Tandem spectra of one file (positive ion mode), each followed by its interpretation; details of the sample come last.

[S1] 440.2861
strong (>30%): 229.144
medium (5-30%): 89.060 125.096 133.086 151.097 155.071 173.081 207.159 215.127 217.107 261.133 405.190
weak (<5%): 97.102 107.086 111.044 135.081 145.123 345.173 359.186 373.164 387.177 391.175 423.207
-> By mass alone: 155.071 C8H11O3+, 151.097 C6H15O4+, 133.086 C6H13O3+, 125.096 C8H13O+, 89.060 C4H9O2+. tR 7.8 min.

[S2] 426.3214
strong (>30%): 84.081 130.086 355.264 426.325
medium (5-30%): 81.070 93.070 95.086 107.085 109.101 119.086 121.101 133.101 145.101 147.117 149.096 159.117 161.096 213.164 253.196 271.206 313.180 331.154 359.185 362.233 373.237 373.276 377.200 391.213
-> By mass alone: 159.117 C12H15+, 149.096 C10H13O+, 147.117 C11H15+, 145.101 C11H13+, 133.101 C10H13+, 130.086 C6H12NO2+, 121.101 C9H13+, 119.086 C9H11+, 109.101 C8H13+, 107.085 C8H11+, 95.086 C7H11+, 93.070 C7H9+, 84.081 C5H10N+, 81.070 C6H9+. Commonly read as 84.081 (lysine or pipecolate immonium), though other structures fit. tR 8.8 min.

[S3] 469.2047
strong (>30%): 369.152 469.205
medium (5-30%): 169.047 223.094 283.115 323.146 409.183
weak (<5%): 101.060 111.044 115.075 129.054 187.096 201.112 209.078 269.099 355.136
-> By mass alone: 129.054 C6H9O3+, 115.075 C6H11O2+, 111.044 C6H7O2+, 101.060 C5H9O2+. tR 8.8 min.

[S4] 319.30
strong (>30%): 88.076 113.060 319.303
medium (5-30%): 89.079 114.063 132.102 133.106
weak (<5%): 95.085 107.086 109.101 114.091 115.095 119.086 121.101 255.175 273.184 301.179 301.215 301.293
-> By mass alone: 114.091 C6H12NO+, 113.060 C6H9O2+, 88.076 C4H10NO+. tR 9.4 min.

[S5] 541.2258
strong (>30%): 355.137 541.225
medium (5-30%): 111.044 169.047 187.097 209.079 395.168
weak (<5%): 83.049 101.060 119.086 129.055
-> By mass alone: 129.055 C6H9O3+, 111.044 C6H7O2+, 101.060 C5H9O2+. tR 8.2 min.

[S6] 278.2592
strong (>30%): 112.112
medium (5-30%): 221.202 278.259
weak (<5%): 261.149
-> By mass alone: 112.112 C7H14N+. tR 7.1 min.

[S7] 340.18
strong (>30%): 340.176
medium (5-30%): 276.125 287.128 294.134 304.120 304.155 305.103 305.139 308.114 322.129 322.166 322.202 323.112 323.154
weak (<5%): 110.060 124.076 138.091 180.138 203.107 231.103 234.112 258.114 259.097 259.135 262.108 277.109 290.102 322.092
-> By mass alone: 124.076 C7H10NO+, 110.060 C6H8NO+. tR 3.6 min.

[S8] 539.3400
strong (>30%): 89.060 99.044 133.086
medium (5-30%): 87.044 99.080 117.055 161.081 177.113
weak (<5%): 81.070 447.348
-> By mass alone: 133.086 C6H13O3+, 117.055 C5H9O3+, 99.080 C6H11O+, 99.044 C5H7O2+, 89.060 C4H9O2+, 87.044 C4H7O2+. Commonly read as 133.086 (polyethylene glycol unit), 89.060 (polyethylene glycol unit), though other structures fit. tR 6.6 min.

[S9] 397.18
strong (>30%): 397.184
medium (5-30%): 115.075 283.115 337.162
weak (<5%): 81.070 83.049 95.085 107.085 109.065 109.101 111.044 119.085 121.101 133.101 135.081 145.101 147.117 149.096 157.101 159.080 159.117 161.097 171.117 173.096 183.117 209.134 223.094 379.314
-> By mass alone: 171.117 C13H15+, 149.096 C10H13O+, 135.081 C9H11O+, 133.101 C10H13+, 119.085 C9H11+, 115.075 C6H11O2+, 109.101 C8H13+, 107.085 C8H11+, 95.085 C7H11+, 81.070 C6H9+. tR 9.5 min.

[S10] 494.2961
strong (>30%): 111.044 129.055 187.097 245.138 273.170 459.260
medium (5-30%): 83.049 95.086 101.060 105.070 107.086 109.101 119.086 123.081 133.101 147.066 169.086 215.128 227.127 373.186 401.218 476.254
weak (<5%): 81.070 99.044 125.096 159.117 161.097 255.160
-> By mass alone: 147.066 C6H11O4+, 133.101 C10H13+, 129.055 C6H9O3+, 123.081 C8H11O+, 119.086 C9H11+, 111.044 C6H7O2+, 109.101 C8H13+, 107.086 C8H11+, 105.070 C8H9+, 101.060 C5H9O2+, 95.086 C7H11+, 83.049 C5H7O+. tR 8.3 min.

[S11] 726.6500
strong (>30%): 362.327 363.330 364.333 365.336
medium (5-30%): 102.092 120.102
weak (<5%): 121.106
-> By mass alone: 120.102 C5H14NO2+, 102.092 C5H12NO+. tR 9.3 min.

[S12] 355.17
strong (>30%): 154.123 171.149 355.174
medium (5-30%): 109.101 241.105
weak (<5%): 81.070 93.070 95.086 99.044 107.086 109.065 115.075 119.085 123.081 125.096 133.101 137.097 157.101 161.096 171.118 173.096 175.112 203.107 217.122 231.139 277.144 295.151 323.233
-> By mass alone: 171.149 C9H19N2O+, 154.123 C9H16NO+, 125.096 C8H13O+, 119.085 C9H11+, 115.075 C6H11O2+, 109.101 C8H13+, 107.086 C8H11+, 99.044 C5H7O2+, 95.086 C7H11+. tR 7.6 min.

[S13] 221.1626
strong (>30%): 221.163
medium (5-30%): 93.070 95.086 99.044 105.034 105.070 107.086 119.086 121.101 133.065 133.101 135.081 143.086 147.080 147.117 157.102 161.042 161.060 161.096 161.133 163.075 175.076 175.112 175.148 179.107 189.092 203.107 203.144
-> By mass alone: 95.086 C7H11+. tR 7.5 min.

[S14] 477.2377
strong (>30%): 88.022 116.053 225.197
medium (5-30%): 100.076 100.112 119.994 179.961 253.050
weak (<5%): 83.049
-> By mass alone: 100.112 C6H14N+, 100.076 C5H10NO+. tR 8.5 min.

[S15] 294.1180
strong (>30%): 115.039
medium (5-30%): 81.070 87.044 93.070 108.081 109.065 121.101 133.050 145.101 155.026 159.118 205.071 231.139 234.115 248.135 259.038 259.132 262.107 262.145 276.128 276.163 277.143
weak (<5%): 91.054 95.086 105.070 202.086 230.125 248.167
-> By mass alone: 159.118 C12H15+, 133.050 C5H9O4+, 115.039 C5H7O3+, 93.070 C7H9+, 87.044 C4H7O2+, 81.070 C6H9+. tR 6.5 min.

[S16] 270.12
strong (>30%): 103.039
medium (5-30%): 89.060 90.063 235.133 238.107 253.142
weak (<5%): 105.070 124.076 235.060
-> By mass alone: 103.039 C4H7O3+, 89.060 C4H9O2+. tR 5.2 min.

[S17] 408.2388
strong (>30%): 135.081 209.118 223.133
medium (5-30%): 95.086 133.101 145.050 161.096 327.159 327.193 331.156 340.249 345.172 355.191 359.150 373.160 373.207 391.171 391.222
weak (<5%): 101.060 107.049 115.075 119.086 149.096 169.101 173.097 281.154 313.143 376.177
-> By mass alone: 145.050 C6H9O4+, 135.081 C9H11O+, 133.101 C10H13+, 95.086 C7H11+. tR 7.7 min.

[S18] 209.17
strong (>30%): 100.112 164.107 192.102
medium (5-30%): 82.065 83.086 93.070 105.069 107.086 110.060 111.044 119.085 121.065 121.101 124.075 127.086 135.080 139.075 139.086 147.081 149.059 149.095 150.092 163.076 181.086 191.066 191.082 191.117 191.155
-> No confident match or formula. tR 2.9 min.

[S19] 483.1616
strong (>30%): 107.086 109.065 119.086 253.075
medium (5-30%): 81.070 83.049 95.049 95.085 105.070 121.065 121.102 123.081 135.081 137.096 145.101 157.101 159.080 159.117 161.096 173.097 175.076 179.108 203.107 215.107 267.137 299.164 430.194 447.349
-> By mass alone: 159.117 C12H15+, 157.101 C12H13+, 145.101 C11H13+, 137.096 C9H13O+, 135.081 C9H11O+, 123.081 C8H11O+, 121.102 C9H13+, 121.065 C8H9O+, 119.086 C9H11+, 109.065 C7H9O+, 107.086 C8H11+, 105.070 C8H9+, 95.085 C7H11+, 95.049 C6H7O+, 83.049 C5H7O+, 81.070 C6H9+. tR 6.7 min.

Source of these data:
Source given for the study: environmental samples
Mass spectrometer: Q Exactive
Preparation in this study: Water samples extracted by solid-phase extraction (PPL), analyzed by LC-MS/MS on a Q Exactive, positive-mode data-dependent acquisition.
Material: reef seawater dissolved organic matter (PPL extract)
Extract: solid-phase extraction (PPL)
Setting: coral reef, Moorea
Title: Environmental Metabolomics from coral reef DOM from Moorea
